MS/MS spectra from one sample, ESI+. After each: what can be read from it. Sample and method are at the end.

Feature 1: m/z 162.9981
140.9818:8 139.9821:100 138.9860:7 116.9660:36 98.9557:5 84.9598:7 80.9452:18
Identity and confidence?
Likely inorganic or metal-containing ion. Confidence 0.80. tR 5 s.

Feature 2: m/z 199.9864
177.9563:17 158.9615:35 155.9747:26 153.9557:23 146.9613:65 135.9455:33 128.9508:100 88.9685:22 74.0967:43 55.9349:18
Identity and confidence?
Likely iron adduct ion: FeC5H8N2O3+. Confidence 0.95. tR 6 s.

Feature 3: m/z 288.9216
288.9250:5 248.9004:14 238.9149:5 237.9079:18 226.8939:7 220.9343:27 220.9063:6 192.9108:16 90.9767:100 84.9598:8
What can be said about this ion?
Likely inorganic or metal-containing ion. Confidence 0.80. tR 6 s.

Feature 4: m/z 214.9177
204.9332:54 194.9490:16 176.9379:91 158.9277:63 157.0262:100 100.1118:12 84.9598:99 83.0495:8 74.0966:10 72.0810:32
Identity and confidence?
Likely inorganic or metal-containing ion. Confidence 0.80. tR 7 s.

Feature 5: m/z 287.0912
287.0912:100[C16H15O5+ precursor] 263.9039:5 226.8934:6 208.8831:5 203.8050:5 168.0373:5 167.0339:87[C8H7O4+] 147.0441:47[C9H7O2+] 140.0687:5 57.0476:4
Which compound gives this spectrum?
Tentatively Sakuranetin, COc1cc(O)c2c(c1)OC(c1ccc(O)cc1)CC2=O (C16H14O5, [M+H]+). A better scan would help confirm this. Confidence 0.55. tR 11 s.
Possible structures for C16H14O5 [M+H]+ (probability): Sakuranetin, COc1cc(O)c2c(c1)OC(c1ccc(O)cc1)CC2=O: 0.55; Helichrysetin, COc1cc(O)cc(O)c1C(=O)C=Cc1ccc(O)cc1: 0.06; COc1cc(O)cc2c1C(=O)CC(c1ccc(O)cc1)O2: 0.04; COc1cc(O)cc2c1OC(c1ccc(O)cc1)CC2=O: 0.03; Poriol, Cc1c(O)cc2c(c1O)C(=O)CC(c1ccc(O)cc1)O2: 0.03; other: 0.29

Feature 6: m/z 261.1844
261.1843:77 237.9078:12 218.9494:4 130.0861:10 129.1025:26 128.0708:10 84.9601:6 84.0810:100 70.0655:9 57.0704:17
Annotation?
Small ions: 84.0810 C5H10N+, 70.0655 C4H8N+, 57.0704 C4H9+. tR 13 s.

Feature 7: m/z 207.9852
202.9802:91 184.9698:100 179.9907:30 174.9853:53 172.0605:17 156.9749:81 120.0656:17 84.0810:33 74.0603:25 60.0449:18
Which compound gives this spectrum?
Likely inorganic or metal-containing ion. Confidence 0.80. tR 15 s.

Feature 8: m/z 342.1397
342.1385:34[C12H24NO10+ precursor] 324.1289:58[C12H22NO9+ (H2O lost)] 306.1182:41[C12H20NO8+ (2 H2O lost)] 207.0509:100[C7H11O7+] 207.0149:39 162.0762:46[C6H12NO4+] 122.9246:56 110.0714:34 90.9768:51 85.0286:27[C4H5O2+]
Identity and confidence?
Ion C12H24NO10+, likely [M+H]+ of C12H23NO10; structure open. A better scan would help confirm this. Confidence 0.83. tR 15 s.

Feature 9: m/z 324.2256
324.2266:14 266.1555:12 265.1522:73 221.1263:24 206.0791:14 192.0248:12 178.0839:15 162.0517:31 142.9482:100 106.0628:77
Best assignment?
Neutral losses: C3H9N to 265.1522. tR 16 s.

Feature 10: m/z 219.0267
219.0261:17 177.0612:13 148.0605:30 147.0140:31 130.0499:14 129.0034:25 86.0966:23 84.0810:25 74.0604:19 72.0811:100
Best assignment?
Small ions: 130.0499 C5H8NO3+, 74.0604 C3H8NO+. tR 16 s.

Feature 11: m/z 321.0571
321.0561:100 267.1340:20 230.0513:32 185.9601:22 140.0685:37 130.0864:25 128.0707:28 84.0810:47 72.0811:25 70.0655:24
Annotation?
Small ions: 84.0810 C5H10N+, 72.0811 C4H10N+, 70.0655 C4H8N+. tR 17 s.

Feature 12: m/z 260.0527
260.0524:90[C8H15KNO6+ precursor] 147.1129:25 147.0765:29 130.0861:35[C6H12NO2+] 130.0499:24[C5H8NO3+] 129.1023:32 114.0663:68 86.0966:85[C5H12N+] 84.0810:100[C5H10N+] 70.0655:27[C4H8N+]
Identity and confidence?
Tentatively N-acetylglucosamine, CC(=O)NC1C(O)OC(CO)C(O)C1O or a related isomer (C8H15NO6, [M+K]+). This ion alone may not settle the call. Confidence 0.66. tR 17 s.

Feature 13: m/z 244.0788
244.0791:100[C8H15NNaO6+ precursor] 227.1026:12 226.1189:6 226.0689:15[C8H13NNaO5+ (H2O lost)] 203.0526:8[C6H12NaO6+ (C2H3N lost)] 116.0706:18[C5H10NO2+] 112.0506:18 84.0809:34[C5H10N+] 84.0445:7[C4H6NO+] 70.0655:14[C4H8N+]
Annotation?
Ion C8H15NNaO6+, likely [M+Na]+ of C8H15NO6; structure open. Confidence 0.85. tR 18 s.
Possible structures for C8H15NO6 [M+Na]+ (probability): N-acetylglucosamine, CC(=O)NC1C(O)OC(CO)C(O)C1O: 0.25; CN(C=O)C1C(O)OC(CO)C(O)C1O: 0.14; N-Acetyl-D-Mannosamine, CC(=O)NC(C=O)C(O)C(O)C(O)CO: 0.09; other: 0.52

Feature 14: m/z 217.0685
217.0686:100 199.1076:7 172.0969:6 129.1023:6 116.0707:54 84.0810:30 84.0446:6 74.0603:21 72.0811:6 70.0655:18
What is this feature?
Small ions: 84.0446 C4H6NO+, 74.0603 C3H8NO+, 70.0655 C4H8N+. tR 18 s.

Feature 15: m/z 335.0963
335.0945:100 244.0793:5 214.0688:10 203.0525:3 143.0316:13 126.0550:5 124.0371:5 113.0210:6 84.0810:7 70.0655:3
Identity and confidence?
Formula candidates: C12H16N4NaO6+ (score 0.08, explains 100%). Small ions: 84.0810 C5H10N+, 70.0655 C4H8N+. tR 18 s.

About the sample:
Species: Mus musculus
Instrument: Q Exactive
Preparation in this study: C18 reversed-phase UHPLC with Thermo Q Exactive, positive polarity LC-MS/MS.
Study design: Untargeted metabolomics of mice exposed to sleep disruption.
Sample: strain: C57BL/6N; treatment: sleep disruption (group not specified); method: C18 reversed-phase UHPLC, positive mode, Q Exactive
Title: ONR MouseStudy
Repository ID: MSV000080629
